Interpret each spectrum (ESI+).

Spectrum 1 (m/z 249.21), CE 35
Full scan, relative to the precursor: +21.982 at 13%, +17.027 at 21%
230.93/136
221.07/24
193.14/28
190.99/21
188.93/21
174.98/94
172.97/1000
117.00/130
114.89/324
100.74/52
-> Ion formula probably C13H29O4+. This spectrum alone may not be enough to confirm it. It comes off at 44.1 min.

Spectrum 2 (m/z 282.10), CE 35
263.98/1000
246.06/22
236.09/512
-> Ion formula probably C13H16NO6+. This spectrum alone may not be enough to confirm it. It comes off at 44.1 min.

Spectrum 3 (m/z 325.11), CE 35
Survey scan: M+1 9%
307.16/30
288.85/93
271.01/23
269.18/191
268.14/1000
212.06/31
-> Ion formula probably C12H21O10+. This spectrum alone may not be enough to confirm it. It comes off at 44.3 min.

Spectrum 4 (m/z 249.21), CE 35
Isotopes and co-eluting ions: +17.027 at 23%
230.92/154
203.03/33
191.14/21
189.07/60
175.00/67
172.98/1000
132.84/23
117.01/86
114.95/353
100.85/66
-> Ion formula probably C13H29O4+. This spectrum alone may not be enough to confirm it. It comes off at 44.3 min.

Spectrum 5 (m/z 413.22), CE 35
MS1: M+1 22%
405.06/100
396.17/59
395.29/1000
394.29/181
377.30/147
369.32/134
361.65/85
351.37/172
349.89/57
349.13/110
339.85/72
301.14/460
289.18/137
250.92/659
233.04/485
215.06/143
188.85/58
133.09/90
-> Ion formula probably C21H33O8+. This spectrum alone may not be enough to confirm it. It comes off at 44.7 min.

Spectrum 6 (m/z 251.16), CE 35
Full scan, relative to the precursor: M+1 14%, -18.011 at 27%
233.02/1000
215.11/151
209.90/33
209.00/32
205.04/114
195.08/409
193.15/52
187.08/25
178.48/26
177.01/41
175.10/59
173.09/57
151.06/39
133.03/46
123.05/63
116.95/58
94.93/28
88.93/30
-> Ion formula probably C15H23O3+. This spectrum alone may not be enough to confirm it. It comes off at 44.7 min.

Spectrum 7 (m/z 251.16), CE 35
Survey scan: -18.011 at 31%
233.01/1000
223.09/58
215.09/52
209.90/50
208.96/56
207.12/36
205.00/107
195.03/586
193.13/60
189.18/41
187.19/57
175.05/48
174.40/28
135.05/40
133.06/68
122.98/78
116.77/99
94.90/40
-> Ion formula probably C15H23O3+. This spectrum alone may not be enough to confirm it. It comes off at 44.8 min.

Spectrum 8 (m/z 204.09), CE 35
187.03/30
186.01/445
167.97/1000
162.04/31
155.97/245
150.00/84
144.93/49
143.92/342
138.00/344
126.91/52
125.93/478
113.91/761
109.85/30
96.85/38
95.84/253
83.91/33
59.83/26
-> Ion formula probably C8H14NO5+. This spectrum alone may not be enough to confirm it. It comes off at 44.8 min.

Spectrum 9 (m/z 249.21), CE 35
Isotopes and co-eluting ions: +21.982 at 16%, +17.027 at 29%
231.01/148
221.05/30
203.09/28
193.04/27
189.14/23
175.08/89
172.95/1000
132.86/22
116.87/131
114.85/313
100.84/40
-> Ion formula probably C13H29O4+. This spectrum alone may not be enough to confirm it. It comes off at 44.8 min.

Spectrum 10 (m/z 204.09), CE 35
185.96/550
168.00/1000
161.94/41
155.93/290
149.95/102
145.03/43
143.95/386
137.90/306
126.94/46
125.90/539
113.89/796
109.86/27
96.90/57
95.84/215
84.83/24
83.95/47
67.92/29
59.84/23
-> Ion formula probably C8H14NO5+. This spectrum alone may not be enough to confirm it. It comes off at 44.9 min.

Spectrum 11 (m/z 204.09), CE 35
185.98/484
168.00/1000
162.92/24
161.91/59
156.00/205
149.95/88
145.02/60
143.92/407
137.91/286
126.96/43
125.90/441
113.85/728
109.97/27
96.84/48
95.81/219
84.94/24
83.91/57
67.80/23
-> Ion formula probably C8H14NO5+. This spectrum alone may not be enough to confirm it. It comes off at 45.3 min.

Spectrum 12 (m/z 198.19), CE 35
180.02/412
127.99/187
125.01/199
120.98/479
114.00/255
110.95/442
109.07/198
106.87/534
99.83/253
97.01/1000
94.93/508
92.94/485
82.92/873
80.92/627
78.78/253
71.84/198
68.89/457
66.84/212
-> Ion formula probably C12H24NO+. This spectrum alone may not be enough to confirm it. It comes off at 45.3 min.

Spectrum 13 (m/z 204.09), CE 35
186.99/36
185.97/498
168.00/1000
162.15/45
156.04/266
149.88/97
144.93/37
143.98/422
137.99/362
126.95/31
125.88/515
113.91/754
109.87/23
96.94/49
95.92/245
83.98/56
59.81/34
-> Ion formula probably C8H14NO5+. This spectrum alone may not be enough to confirm it. It comes off at 45.4 min.

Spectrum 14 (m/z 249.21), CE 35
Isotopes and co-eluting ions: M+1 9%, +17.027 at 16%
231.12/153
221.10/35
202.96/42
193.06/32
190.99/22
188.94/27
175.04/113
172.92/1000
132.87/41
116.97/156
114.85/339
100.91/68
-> Ion formula probably C13H29O4+. This spectrum alone may not be enough to confirm it. It comes off at 45.5 min.

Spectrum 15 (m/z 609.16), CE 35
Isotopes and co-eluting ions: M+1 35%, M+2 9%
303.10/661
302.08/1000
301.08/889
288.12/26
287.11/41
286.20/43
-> Ion formula probably C31H29O13+. This spectrum alone may not be enough to confirm it. Confidence 0.63. It comes off at 45.7 min.

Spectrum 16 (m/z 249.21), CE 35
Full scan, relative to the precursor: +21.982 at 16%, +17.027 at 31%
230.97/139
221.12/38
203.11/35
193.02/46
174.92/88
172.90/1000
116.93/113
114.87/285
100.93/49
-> Ion formula probably C13H29O4+. This spectrum alone may not be enough to confirm it. It comes off at 45.7 min.

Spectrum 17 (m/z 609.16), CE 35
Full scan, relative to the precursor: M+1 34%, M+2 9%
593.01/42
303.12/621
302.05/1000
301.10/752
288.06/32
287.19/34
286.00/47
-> Ion formula probably C31H29O13+. This spectrum alone may not be enough to confirm it. Confidence 0.62. It comes off at 45.7 min.

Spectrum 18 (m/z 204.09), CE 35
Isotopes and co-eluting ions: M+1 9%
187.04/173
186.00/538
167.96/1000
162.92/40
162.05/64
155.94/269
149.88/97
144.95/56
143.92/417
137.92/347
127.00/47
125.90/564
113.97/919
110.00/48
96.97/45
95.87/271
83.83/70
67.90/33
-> Ion formula probably C8H14NO5+. This spectrum alone may not be enough to confirm it. It comes off at 45.8 min.

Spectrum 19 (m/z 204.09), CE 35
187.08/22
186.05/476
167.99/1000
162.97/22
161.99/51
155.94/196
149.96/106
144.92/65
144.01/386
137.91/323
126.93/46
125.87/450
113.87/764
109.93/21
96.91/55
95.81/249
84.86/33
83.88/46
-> Ion formula probably C8H14NO5+. This spectrum alone may not be enough to confirm it. It comes off at 46.0 min.

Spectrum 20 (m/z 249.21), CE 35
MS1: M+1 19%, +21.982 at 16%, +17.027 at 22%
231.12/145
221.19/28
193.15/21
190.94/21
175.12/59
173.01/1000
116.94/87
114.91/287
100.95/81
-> Ion formula probably C13H29O4+. This spectrum alone may not be enough to confirm it. It comes off at 46.0 min.

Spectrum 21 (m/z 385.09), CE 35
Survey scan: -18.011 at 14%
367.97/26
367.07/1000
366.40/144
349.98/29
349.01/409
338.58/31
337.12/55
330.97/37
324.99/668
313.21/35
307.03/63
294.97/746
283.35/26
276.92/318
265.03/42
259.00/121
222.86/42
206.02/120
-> Ion formula probably C20H17O8+. This spectrum alone may not be enough to confirm it. It comes off at 46.0 min.

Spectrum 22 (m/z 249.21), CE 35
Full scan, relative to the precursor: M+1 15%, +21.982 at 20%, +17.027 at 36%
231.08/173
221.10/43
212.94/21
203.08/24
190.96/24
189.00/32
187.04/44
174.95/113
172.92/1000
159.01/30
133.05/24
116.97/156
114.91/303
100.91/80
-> Ion formula probably C13H29O4+. This spectrum alone may not be enough to confirm it. It comes off at 46.1 min.

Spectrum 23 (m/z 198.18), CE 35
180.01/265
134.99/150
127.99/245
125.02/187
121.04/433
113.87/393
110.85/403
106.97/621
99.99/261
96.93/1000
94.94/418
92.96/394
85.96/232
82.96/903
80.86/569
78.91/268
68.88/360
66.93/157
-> Ion formula probably C12H24NO+. This spectrum alone may not be enough to confirm it. It comes off at 46.2 min.

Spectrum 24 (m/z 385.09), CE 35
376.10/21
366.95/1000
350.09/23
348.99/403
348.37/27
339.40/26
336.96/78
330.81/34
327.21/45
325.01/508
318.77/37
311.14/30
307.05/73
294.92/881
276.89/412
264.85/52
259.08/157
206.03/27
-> Ion formula probably C20H17O8+. This spectrum alone may not be enough to confirm it. It comes off at 46.2 min.

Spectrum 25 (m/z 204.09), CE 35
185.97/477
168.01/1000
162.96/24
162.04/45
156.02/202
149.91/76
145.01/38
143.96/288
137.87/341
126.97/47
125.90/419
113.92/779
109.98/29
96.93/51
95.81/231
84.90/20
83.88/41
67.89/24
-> Ion formula probably C8H14NO5+. This spectrum alone may not be enough to confirm it. It comes off at 46.3 min.

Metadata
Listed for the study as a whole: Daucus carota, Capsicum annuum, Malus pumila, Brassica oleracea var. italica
Mass spectrometer: LTQ-FT (Thermo Fisher Scientific)
Run details: isolate: KDRI2022_SE62_KP007; tissue: flesh of fruit; organism: Vitis sp.
Study: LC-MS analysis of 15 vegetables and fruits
